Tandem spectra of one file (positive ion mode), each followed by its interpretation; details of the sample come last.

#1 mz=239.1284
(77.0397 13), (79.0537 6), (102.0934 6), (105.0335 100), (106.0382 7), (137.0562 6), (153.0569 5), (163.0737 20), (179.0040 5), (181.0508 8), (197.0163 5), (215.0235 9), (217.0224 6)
Likely formula C13H18O4 ([M+H]+, ion C13H19O4+). Likely class: Benzene and substituted derivatives. This scan alone may not settle the call. Elutes at 1.8 min.
Assigned peaks: 181.0508 = C9H9O4+ (C4H10 lost); 105.0335 = C7H5O+; 79.0537 = C6H7+; 77.0397 = C6H5+
Chance of each structure for C13H18O4 [M+H]+: 1-(2-hydroxypropoxy)propan-2-yl benzoate, CC(O)COCC(C)OC(=O)c1ccccc1, p=0.11; 3-(3-hydroxypropoxy)propyl benzoate, O=C(OCCCOCCCO)c1ccccc1, p=0.08; 2-(2-hydroxypropoxy)propyl benzoate, CC(O)COC(C)COC(=O)c1ccccc1, p=0.07; 1-(1-hydroxypropan-2-yloxy)propan-2-yl benzoate, CC(CO)OCC(C)OC(=O)c1ccccc1, p=0.05; 2-(1-hydroxypropan-2-yloxy)propyl benzoate, CC(CO)OC(C)COC(=O)c1ccccc1, p=0.04; other, p=0.65

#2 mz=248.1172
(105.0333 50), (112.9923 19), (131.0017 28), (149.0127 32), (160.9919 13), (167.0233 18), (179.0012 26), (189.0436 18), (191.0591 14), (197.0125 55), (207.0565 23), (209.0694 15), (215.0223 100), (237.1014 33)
Likely metal adduct ion. Elutes at 4.7 min.

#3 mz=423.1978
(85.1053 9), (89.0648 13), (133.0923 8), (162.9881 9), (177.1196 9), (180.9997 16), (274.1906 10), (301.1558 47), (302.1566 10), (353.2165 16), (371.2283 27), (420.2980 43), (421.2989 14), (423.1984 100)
Not annotated. Elutes at 7.2 min.

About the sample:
Source: Homo sapiens
Acquired on: maXis
Preparation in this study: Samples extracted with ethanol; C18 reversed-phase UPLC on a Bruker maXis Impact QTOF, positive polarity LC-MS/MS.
Clinical group: healthy late preterm infant
Method: C18 RP-UPLC maXis Impact positive mode
Material: oral cavity swab
MassIVE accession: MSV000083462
